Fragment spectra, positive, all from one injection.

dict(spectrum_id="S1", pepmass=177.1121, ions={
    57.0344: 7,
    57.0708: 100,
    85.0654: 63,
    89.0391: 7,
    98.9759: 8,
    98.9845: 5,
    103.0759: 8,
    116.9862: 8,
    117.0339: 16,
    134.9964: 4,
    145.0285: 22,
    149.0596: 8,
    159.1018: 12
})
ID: Ion formula probably C8H17O4+. This spectrum alone may not be enough to confirm it. CE 27.5.
Peaks:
  m/z 159.1018 C8H15O3+ loss of H2O
  m/z 103.0759 C5H11O2+ loss of C3H6O2
  m/z 89.0391 C7H5+ loss of CH12O4
  m/z 85.0654 C5H9O+ loss of C3H8O3
  m/z 57.0708 C4H9+ loss of C4H8O4
  m/z 57.0344 C3H5O+ loss of C5H12O3
Candidates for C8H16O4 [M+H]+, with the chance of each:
  pentanoic acid 2,3-dihydroxy-propyl ester, CCCCC(=O)OCC(O)CO (13%)
  1,3-dihydroxypropan-2-yl 3-methylbutanoate, CC(C)CC(=O)OC(CO)CO (12%)
  3-(3-methylbutyryl)-glycerol, CC(C)CC(=O)OCC(O)CO (4%)
  none of these (71%)

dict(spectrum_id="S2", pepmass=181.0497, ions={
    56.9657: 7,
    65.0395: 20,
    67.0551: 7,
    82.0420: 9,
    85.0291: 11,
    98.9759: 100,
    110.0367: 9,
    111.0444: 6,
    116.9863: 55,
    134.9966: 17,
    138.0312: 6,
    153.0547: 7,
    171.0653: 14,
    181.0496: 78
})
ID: Ion formula C9H9O4+; adduct and structure open. Some main peaks are unassigned, so the spectrum may be mixed. CE 27.5.

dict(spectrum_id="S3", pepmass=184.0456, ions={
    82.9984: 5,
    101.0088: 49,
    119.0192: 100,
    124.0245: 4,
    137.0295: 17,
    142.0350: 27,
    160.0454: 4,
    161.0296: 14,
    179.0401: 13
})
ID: Likely magnesium adduct ion: MgC6H10NO4+. CE 27.5.

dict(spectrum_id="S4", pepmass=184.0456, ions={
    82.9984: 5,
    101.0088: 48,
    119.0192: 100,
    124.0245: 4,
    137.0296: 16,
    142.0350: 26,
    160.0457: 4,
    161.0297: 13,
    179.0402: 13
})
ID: Likely magnesium adduct ion: MgC6H10NO4+. CE 27.5.

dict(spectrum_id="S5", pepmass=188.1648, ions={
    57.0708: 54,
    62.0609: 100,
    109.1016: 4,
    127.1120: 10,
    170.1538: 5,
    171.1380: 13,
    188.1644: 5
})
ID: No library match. Formula: undetermined. Precursor loses NH3 to 171.1380. Fragments with one fitting formula: 171.1380 C10H19O2+, 170.1538 C10H20NO+, 127.1120 C8H15O+. CE 27.5.

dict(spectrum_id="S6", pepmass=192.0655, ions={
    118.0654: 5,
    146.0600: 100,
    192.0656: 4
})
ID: [M+H]+ of C10H9NO3; best candidate, uncertain: 5-hydroxyindole-3-acetic acid, O=C(O)Cc1c[nH]c2ccc(O)cc12. CE 27.5.
Peaks:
  m/z 192.0656 precursor
  m/z 146.0600 C9H8NO+ loss of CH2O2
  m/z 118.0654 C8H8N+ loss of C2H2O3
Candidates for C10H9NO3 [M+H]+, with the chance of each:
  5-hydroxyindole-3-acetic acid, O=C(O)Cc1c[nH]c2ccc(O)cc12 (52%)
  (2-oxo-2,3-dihydro-1H-indol-3-yl)acetic acid, O=C(O)CC1C(O)=Nc2ccccc21 (4%)
  none of these (44%)

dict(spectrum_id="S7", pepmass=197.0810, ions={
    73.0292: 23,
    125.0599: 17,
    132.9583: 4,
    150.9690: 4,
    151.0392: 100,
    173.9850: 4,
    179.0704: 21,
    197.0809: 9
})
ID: [M+H]+ of C10H12O4; best candidate, uncertain: beta-Hydroxypropiovanillone, COc1cc(C(=O)CCO)ccc1O. Likely class: Organooxygen compounds. CE 27.5.
Peaks:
  m/z 197.0809 precursor
  m/z 179.0704 C10H11O3+ loss of H2O
  m/z 151.0392 C8H7O3+ loss of C2H6O
  m/z 125.0599 C7H9O2+ loss of C3H4O2
  m/z 73.0292 C3H5O2+ loss of C7H8O2
Candidates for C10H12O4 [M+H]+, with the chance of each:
  beta-Hydroxypropiovanillone, COc1cc(C(=O)CCO)ccc1O (62%)
  none of these (38%)

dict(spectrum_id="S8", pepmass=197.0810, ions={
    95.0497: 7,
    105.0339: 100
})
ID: [M+H]+ of C10H12O4, probably 2,3-dihydroxypropyl benzoate, O=C(OCC(O)CO)c1ccccc1. Likely class: Benzene and substituted derivatives. CE 27.5.
Peaks:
  m/z 105.0339 C7H5O+ benzoyl
  m/z 95.0497 C6H7O+ loss of C4H6O3
Candidates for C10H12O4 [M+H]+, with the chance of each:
  2,3-dihydroxypropyl benzoate, O=C(OCC(O)CO)c1ccccc1 (71%)
  none of these (29%)

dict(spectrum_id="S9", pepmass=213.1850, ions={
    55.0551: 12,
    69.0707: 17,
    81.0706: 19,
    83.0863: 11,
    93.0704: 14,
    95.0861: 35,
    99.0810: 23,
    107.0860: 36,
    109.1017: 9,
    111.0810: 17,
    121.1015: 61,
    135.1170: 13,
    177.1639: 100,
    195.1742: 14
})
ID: C13H25O2+; most likely C13H24O2 as [M+H]+. No structure assigned. CE 27.5.
Peaks:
  m/z 195.1742 C13H23O+ loss of H2O
  m/z 177.1639 C13H21+ loss of 2 H2O
  m/z 135.1170 C10H15+ loss of C3H10O2
  m/z 111.0810 C7H11O+ loss of C6H14O
  m/z 109.1017 C8H13+ loss of C5H12O2
  m/z 107.0860 C8H11+ loss of C5H14O2
  m/z 99.0810 C6H11O+ loss of C7H14O
  m/z 95.0861 C7H11+ loss of C6H14O2
  m/z 93.0704 C7H9+ loss of C6H16O2
  m/z 83.0863 C6H11+ loss of C7H14O2
  m/z 81.0706 C6H9+ loss of C7H16O2
  m/z 69.0707 C5H9+ loss of C8H16O2
  m/z 55.0551 C4H7+ loss of C9H18O2

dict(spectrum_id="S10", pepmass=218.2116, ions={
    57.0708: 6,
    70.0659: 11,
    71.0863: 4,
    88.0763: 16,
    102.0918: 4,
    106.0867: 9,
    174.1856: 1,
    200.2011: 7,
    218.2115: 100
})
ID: [M+H]+ of C12H27NO2; best candidate, uncertain: 2-[2-hydroxyethyl(octyl)amino]ethanol, CCCCCCCCN(CCO)CCO. Likely class: Organonitrogen compounds. CE 27.5.
Peaks:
  m/z 218.2115 precursor
  m/z 200.2011 C12H26NO+ loss of H2O
  m/z 174.1856 C10H24NO+ loss of C2H4O
  m/z 106.0867 C4H12NO2+ loss of C8H16
  m/z 102.0918 C5H12NO+ loss of C7H16O
  m/z 88.0763 C4H10NO+ loss of C8H18O
  m/z 71.0863 C5H11+ loss of C7H17NO2
  m/z 70.0659 C4H8N+ loss of C8H20O2
  m/z 57.0708 C4H9+ loss of C8H19NO2
Candidates, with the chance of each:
  2-[2-hydroxyethyl(octyl)amino]ethanol, CCCCCCCCN(CCO)CCO as [M+H]+ (60%)
  Dodecanoic acid, CCCCCCCCCCCC(=O)O as [M+NH4]+ (7%)
  none of these (33%)

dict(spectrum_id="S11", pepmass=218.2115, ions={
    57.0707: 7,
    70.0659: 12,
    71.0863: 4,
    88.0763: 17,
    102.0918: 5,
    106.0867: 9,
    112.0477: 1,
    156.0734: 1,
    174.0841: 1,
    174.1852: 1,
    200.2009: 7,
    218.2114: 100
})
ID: [M+H]+ of C12H27NO2; best candidate, uncertain: 2-[2-hydroxyethyl(octyl)amino]ethanol, CCCCCCCCN(CCO)CCO. Likely class: Organonitrogen compounds. CE 27.5.
Peaks:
  m/z 218.2114 precursor
  m/z 200.2009 C12H26NO+ loss of H2O
  m/z 174.1852 C10H24NO+ loss of C2H4O
  m/z 106.0867 C4H12NO2+ loss of C8H16
  m/z 102.0918 C5H12NO+ loss of C7H16O
  m/z 88.0763 C4H10NO+ loss of C8H18O
  m/z 71.0863 C5H11+ loss of C7H17NO2
  m/z 70.0659 C4H8N+ loss of C8H20O2
  m/z 57.0707 C4H9+ loss of C8H19NO2
Candidates, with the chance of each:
  2-[2-hydroxyethyl(octyl)amino]ethanol, CCCCCCCCN(CCO)CCO as [M+H]+ (60%)
  Dodecanoic acid, CCCCCCCCCCCC(=O)O as [M+NH4]+ (7%)
  none of these (33%)

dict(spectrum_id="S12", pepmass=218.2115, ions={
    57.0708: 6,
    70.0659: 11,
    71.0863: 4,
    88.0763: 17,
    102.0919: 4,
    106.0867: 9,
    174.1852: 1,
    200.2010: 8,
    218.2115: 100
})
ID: [M+H]+ of C12H27NO2; best candidate, uncertain: 2-[2-hydroxyethyl(octyl)amino]ethanol, CCCCCCCCN(CCO)CCO. Likely class: Organonitrogen compounds. CE 27.5.
Peaks:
  m/z 218.2115 precursor
  m/z 200.2010 C12H26NO+ loss of H2O
  m/z 174.1852 C10H24NO+ loss of C2H4O
  m/z 106.0867 C4H12NO2+ loss of C8H16
  m/z 102.0919 C5H12NO+ loss of C7H16O
  m/z 88.0763 C4H10NO+ loss of C8H18O
  m/z 71.0863 C5H11+ loss of C7H17NO2
  m/z 70.0659 C4H8N+ loss of C8H20O2
  m/z 57.0708 C4H9+ loss of C8H19NO2
Candidates, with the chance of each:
  2-[2-hydroxyethyl(octyl)amino]ethanol, CCCCCCCCN(CCO)CCO as [M+H]+ (60%)
  Dodecanoic acid, CCCCCCCCCCCC(=O)O as [M+NH4]+ (7%)
  none of these (33%)

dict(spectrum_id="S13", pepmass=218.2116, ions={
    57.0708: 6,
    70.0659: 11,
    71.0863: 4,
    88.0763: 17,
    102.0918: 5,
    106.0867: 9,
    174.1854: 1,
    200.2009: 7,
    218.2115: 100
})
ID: [M+H]+ of C12H27NO2; best candidate, uncertain: 2-[2-hydroxyethyl(octyl)amino]ethanol, CCCCCCCCN(CCO)CCO. CE 27.5.
Peaks:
  m/z 218.2115 precursor
  m/z 200.2009 C12H26NO+ loss of H2O
  m/z 174.1854 C10H24NO+ loss of C2H4O
  m/z 106.0867 C4H12NO2+ loss of C8H16
  m/z 102.0918 C5H12NO+ loss of C7H16O
  m/z 88.0763 C4H10NO+ loss of C8H18O
  m/z 71.0863 C5H11+ loss of C7H17NO2
  m/z 70.0659 C4H8N+ loss of C8H20O2
  m/z 57.0708 C4H9+ loss of C8H19NO2
Candidates, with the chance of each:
  2-[2-hydroxyethyl(octyl)amino]ethanol, CCCCCCCCN(CCO)CCO as [M+H]+ (60%)
  Dodecanoic acid, CCCCCCCCCCCC(=O)O as [M+NH4]+ (7%)
  none of these (33%)

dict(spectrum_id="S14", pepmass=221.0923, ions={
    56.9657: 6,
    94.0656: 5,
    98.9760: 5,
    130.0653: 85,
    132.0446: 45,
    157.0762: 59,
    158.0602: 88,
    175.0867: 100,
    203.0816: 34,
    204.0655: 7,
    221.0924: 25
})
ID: [M+H]+ of C11H12N2O3; best candidate, uncertain: Oxindolylalanine, NC(CC1C(=O)Nc2ccccc21)C(=O)O. CE 27.5.
Peaks:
  m/z 221.0924 precursor
  m/z 204.0655 C11H10NO3+ loss of NH3
  m/z 203.0816 C11H11N2O2+ loss of H2O
  m/z 175.0867 C10H11N2O+ loss of CH2O2
  m/z 158.0602 C10H8NO+ loss of CH5NO2
  m/z 157.0762 C10H9N2+ loss of CH2O2 + H2O
  m/z 132.0446 C8H6NO+ loss of C3H7NO2
  m/z 130.0653 C9H8N+ loss of C2H5NO3
  m/z 94.0656 C6H8N+ loss of C5H5NO3
Candidates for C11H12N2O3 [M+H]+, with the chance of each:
  Oxindolylalanine, NC(CC1C(=O)Nc2ccccc21)C(=O)O (63%)
  O=C(O)C1CC2c3ccccc3NOC2N1 (4%)
  2-(3-amino-2-oxo-3,4-dihydro-1H-quinolin-4-yl)acetic acid, NC1C(=O)Nc2ccccc2C1CC(=O)O (4%)
  O=C(O)C1CC2(O)c3ccccc3NC2N1 (3%)
  none of these (26%)

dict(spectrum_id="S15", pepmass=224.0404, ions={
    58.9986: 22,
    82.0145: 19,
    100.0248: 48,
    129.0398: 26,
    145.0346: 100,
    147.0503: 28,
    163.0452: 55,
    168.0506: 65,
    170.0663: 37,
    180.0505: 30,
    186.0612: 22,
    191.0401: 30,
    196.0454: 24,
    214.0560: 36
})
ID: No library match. Formula: undetermined. Precursor loses CO to 196.0454, CO2 to 180.0505. CE 27.5.

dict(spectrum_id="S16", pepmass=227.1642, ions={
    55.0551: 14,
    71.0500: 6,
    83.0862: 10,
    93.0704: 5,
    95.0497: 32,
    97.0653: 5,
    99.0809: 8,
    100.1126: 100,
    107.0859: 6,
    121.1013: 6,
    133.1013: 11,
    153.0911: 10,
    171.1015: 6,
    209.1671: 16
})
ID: C13H23O3+; most likely C13H22O3 as [M+H]+. No structure assigned. Some main peaks are unassigned, so the spectrum may be mixed. CE 27.5.

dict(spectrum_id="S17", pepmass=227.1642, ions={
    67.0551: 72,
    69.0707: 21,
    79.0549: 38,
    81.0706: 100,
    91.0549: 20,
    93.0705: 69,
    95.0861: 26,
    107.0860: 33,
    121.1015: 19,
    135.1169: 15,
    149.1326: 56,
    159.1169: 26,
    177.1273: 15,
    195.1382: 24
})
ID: C13H23O3+; most likely C13H22O3 as [M+H]+. No structure assigned. Likely class: Fatty Acyls. CE 27.5.
Peaks:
  m/z 195.1382 C12H19O2+ loss of CH4O
  m/z 177.1273 C12H17O+ loss of CH6O2
  m/z 159.1169 C12H15+ loss of CH8O3
  m/z 149.1326 C11H17+ loss of C2H6O3
  m/z 135.1169 C10H15+ loss of C3H8O3
  m/z 121.1015 C9H13+ loss of C4H10O3
  m/z 107.0860 C8H11+ loss of C5H12O3
  m/z 95.0861 C7H11+ loss of C6H12O3
  m/z 93.0705 C7H9+ loss of C6H14O3
  m/z 91.0549 C7H7+ loss of C6H16O3
  m/z 81.0706 C6H9+ loss of C7H14O3
  m/z 79.0549 C6H7+ loss of C7H16O3
  m/z 69.0707 C5H9+ loss of C8H14O3
  m/z 67.0551 C5H7+ loss of C8H16O3

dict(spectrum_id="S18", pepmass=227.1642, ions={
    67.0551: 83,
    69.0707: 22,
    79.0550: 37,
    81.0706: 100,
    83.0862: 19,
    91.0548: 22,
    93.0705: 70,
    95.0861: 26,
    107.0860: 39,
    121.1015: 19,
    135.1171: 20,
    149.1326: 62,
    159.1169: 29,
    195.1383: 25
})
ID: C13H23O3+; most likely C13H22O3 as [M+H]+. No structure assigned. Likely class: Fatty Acyls. CE 27.5.
Peaks:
  m/z 195.1383 C12H19O2+ loss of CH4O
  m/z 159.1169 C12H15+ loss of CH8O3
  m/z 149.1326 C11H17+ loss of C2H6O3
  m/z 135.1171 C10H15+ loss of C3H8O3
  m/z 121.1015 C9H13+ loss of C4H10O3
  m/z 107.0860 C8H11+ loss of C5H12O3
  m/z 95.0861 C7H11+ loss of C6H12O3
  m/z 93.0705 C7H9+ loss of C6H14O3
  m/z 91.0548 C7H7+ loss of C6H16O3
  m/z 83.0862 C6H11+ loss of C7H12O3
  m/z 81.0706 C6H9+ loss of C7H14O3
  m/z 79.0550 C6H7+ loss of C7H16O3
  m/z 69.0707 C5H9+ loss of C8H14O3
  m/z 67.0551 C5H7+ loss of C8H16O3

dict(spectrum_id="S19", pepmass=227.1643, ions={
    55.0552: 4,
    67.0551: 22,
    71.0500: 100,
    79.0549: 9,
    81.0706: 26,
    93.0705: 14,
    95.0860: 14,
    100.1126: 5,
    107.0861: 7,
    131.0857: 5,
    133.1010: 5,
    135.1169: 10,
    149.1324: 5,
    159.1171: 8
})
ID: Tentatively the lipid FA 12:2;O methyl ester (C13H22O3, [M+H]+). CE 27.5.
Peaks:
  m/z 159.1171 C12H15+ loss of CH8O3
  m/z 149.1324 C11H17+ loss of C2H6O3
  m/z 135.1169 C10H15+ loss of C3H8O3
  m/z 133.1010 C10H13+ loss of C3H10O3
  m/z 131.0857 C10H11+ loss of C3H12O3
  m/z 107.0861 C8H11+ loss of C5H12O3
  m/z 95.0860 C7H11+ loss of C6H12O3
  m/z 93.0705 C7H9+ loss of C6H14O3
  m/z 81.0706 C6H9+ loss of C7H14O3
  m/z 79.0549 C6H7+ loss of C7H16O3
  m/z 71.0500 C4H7O+ loss of C9H16O2
  m/z 67.0551 C5H7+ loss of C8H16O3
  m/z 55.0552 C4H7+ loss of C9H16O3

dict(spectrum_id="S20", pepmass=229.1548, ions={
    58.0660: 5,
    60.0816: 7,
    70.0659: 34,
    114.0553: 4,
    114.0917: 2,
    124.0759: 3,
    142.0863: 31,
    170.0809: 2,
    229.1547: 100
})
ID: [M]+ of C11H21N2O3; best candidate, uncertain: Tmap, CC(C(=O)N1CCCC1C(=O)[O-])[N+](C)(C)C. Likely class: Carboxylic acids and derivatives. CE 27.5.
Peaks:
  m/z 229.1547 precursor
  m/z 170.0809 C8H12NO3+ loss of C3H9N
  m/z 142.0863 C7H12NO2+ loss of C4H9NO
  m/z 124.0759 C7H10NO+ loss of C4H11NO2
  m/z 114.0917 C6H12NO+ loss of C5H9NO2
  m/z 114.0553 C5H8NO2+ loss of C6H13NO
  m/z 70.0659 C4H8N+ loss of C7H13NO3
  m/z 60.0816 C3H10N+ loss of C8H11NO3
  m/z 58.0660 C3H8N+ loss of C8H13NO3
Candidates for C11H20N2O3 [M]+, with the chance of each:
  Tmap, CC(C(=O)N1CCCC1C(=O)[O-])[N+](C)(C)C (70%)
  none of these (30%)

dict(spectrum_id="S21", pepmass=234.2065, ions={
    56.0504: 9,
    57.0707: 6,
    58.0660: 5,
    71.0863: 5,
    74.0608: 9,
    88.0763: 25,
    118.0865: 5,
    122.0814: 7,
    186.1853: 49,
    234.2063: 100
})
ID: [M+H]+ of C12H27NO3; best candidate, uncertain: N,N-bis(2-hydroxyethyl)octan-1-amine oxide, CCCCCCCC[N+]([O-])(CCO)CCO. Likely class: Organonitrogen compounds. CE 27.5.
Peaks:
  m/z 234.2063 precursor
  m/z 186.1853 C11H24NO+ loss of CH4O2
  m/z 122.0814 C4H12NO3+ loss of C8H16
  m/z 118.0865 C5H12NO2+ loss of C7H16O
  m/z 88.0763 C4H10NO+ loss of C8H18O2
  m/z 74.0608 C3H8NO+ loss of C9H20O2
  m/z 71.0863 C5H11+ loss of C7H17NO3
  m/z 58.0660 C3H8N+ loss of C9H20O3
  m/z 57.0707 C4H9+ loss of C8H19NO3
  m/z 56.0504 C3H6N+ loss of C9H22O3
Candidates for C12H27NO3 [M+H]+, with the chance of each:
  N,N-bis(2-hydroxyethyl)octan-1-amine oxide, CCCCCCCC[N+]([O-])(CCO)CCO (53%)
  CCCCC(CC)C[N+]([O-])(CCO)CCO (in silico) (3%)
  none of these (44%)

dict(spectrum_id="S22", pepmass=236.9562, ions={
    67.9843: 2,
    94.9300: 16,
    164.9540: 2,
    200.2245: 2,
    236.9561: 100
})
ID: Likely inorganic or metal-containing ion. CE 27.5.

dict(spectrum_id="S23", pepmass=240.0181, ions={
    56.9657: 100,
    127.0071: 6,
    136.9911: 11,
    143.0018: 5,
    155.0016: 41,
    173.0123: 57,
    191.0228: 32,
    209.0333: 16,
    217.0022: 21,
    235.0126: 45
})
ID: Likely metal adduct ion. CE 27.5.

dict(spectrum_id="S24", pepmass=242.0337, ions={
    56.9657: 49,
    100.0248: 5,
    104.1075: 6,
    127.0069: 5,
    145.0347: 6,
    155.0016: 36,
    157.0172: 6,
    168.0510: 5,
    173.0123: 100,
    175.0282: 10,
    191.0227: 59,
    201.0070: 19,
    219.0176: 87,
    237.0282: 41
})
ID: Likely metal adduct ion. CE 27.5.

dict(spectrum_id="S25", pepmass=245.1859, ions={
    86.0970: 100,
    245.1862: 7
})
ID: Tentatively H-Leu-Ile-OH, CCC(C)C(NC(=O)C(N)CC(C)C)C(=O)O or a related isomer (C12H24N2O3, [M+H]+). Likely class: Carboxylic acids and derivatives. CE 27.5.
Peaks:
  m/z 245.1862 precursor
  m/z 86.0970 C5H12N+ loss of C7H13NO3
Candidates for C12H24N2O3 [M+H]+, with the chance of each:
  Isoleucylisoleucine, CCC(C)C(N)C(=O)NC(C(=O)O)C(C)CC (6%)
  Leucylleucine, CC(C)CC(N)C(=O)NC(CC(C)C)C(=O)O (5%)
  H-Leu-Ile-OH, CCC(C)C(NC(=O)C(N)CC(C)C)C(=O)O (5%)
  H-Ile-Leu-OH, CCC(C)C(N)C(=O)NC(CC(C)C)C(=O)O (4%)
  none of these (80%)

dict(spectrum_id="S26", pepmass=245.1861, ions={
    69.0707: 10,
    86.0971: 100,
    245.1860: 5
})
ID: Tentatively H-Leu-Ile-OH, CCC(C)C(NC(=O)C(N)CC(C)C)C(=O)O or a related isomer (C12H24N2O3, [M+H]+). Likely class: Carboxylic acids and derivatives. CE 27.5.
Peaks:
  m/z 245.1860 precursor
  m/z 86.0971 C5H12N+ loss of C7H13NO3
  m/z 69.0707 C5H9+ loss of C7H16N2O3
Candidates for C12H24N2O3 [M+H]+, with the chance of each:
  Isoleucylisoleucine, CCC(C)C(N)C(=O)NC(C(=O)O)C(C)CC (6%)
  Leucylleucine, CC(C)CC(N)C(=O)NC(CC(C)C)C(=O)O (5%)
  H-Leu-Ile-OH, CCC(C)C(NC(=O)C(N)CC(C)C)C(=O)O (5%)
  H-Ile-Leu-OH, CCC(C)C(N)C(=O)NC(CC(C)C)C(=O)O (4%)
  none of these (80%)

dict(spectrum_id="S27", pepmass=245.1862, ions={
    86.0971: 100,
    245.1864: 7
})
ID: Tentatively Leucylleucine, CC(C)CC(N)C(=O)NC(CC(C)C)C(=O)O or a related isomer (C12H24N2O3, [M+H]+). Likely class: Carboxylic acids and derivatives. CE 27.5.
Peaks:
  m/z 245.1864 precursor
  m/z 86.0971 C5H12N+ loss of C7H13NO3
Candidates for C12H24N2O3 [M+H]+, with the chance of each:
  Leucylleucine, CC(C)CC(N)C(=O)NC(CC(C)C)C(=O)O (53%)
  H-Leu-Ile-OH, CCC(C)C(NC(=O)C(N)CC(C)C)C(=O)O (7%)
  H-Ile-Leu-OH, CCC(C)C(N)C(=O)NC(CC(C)C)C(=O)O (4%)
  none of these (36%)

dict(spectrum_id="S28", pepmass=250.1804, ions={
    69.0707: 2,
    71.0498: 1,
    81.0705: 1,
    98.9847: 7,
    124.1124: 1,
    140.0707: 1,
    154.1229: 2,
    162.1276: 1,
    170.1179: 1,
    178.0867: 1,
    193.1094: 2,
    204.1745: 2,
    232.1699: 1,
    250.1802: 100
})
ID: C15H24NO2+; most likely C15H23NO2 as [M+H]+. No structure assigned. CE 27.5.
Peaks:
  m/z 250.1802 precursor
  m/z 232.1699 C15H22NO+ loss of H2O
  m/z 204.1745 C14H22N+ loss of CH2O2
  m/z 193.1094 C11H15NO2+•
  m/z 178.0867 C10H12NO2+ loss of C5H12
  m/z 170.1179 C9H16NO2+ loss of C6H8
  m/z 162.1276 C11H16N+ loss of C4H8O2
  m/z 154.1229 C9H16NO+ loss of C6H8O
  m/z 140.0707 C7H10NO2+ loss of C8H14
  m/z 124.1124 C8H14N+ loss of C7H10O2
  m/z 81.0705 C6H9+ loss of C9H15NO2
  m/z 71.0498 C4H7O+ loss of C11H17NO
  m/z 69.0707 C5H9+ loss of C10H15NO2

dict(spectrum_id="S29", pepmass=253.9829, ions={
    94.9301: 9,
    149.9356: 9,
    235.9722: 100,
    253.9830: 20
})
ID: Likely inorganic or metal-containing ion. CE 27.5.

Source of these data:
Study organism: Stemona japonica
Acquired on: Q Exactive
Data set: Reference metabolome of Stemona japonica, several tissues, redundant spectra removed
